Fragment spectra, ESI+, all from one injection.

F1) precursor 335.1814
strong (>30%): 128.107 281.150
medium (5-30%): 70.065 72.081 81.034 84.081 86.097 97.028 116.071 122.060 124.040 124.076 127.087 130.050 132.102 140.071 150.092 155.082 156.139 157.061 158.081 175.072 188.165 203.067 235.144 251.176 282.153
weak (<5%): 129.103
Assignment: Neutral losses: 3 H2O to 281.150, C8H13NO5 to 132.102. Formula candidates: C14H27N2O7+ 0.69. Under C14H27N2O7+: fragments: 281.150 C14H21N2O4+, 235.144 C13H19N2O2+, 128.107 C7H14NO+, 122.060 C7H8NO+, 86.097 C5H12N+, 70.065 C4H8N+. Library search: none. tR 0.7 min.

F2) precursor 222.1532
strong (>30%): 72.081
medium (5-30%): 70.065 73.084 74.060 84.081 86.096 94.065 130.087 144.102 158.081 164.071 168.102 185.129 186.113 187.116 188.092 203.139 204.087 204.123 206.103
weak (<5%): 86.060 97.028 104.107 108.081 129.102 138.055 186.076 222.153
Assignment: Fragments with one fitting formula: 86.096 C5H12N+, 74.060 C3H8NO+, 72.081 C4H10N+. No formula scored well. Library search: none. tR 0.2 min.

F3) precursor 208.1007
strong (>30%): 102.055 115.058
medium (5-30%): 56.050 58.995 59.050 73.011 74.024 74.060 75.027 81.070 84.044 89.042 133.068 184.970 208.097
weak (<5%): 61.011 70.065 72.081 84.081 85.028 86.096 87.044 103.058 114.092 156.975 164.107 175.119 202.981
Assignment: Neutral losses: C2H5NO2 to 133.068. Main product ions: 133.068 C6H13OS+, 115.058 C6H11S+, 102.055 C4H8NO2+, 81.070 C6H9+, 74.060 C3H8NO+, 56.050 C3H6N+. Tentative composition C8H18NO3S+. Class: Carboxylic acids and derivatives. Confidence 0.86. tR 0.3 min.
Chance of each structure for C8H17NO3S [M+H]+: 2-amino-4-butylsulfinylbutanoic acid, CCCCS(=O)CCC(N)C(=O)O: 0.32; none of these: 0.68

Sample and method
Organism: Homo sapiens
Acquired on: Q Exactive
Study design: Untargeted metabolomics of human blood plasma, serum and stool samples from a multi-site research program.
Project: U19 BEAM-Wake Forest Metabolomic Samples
Tags: Serum, Plasma, Fecal
MassIVE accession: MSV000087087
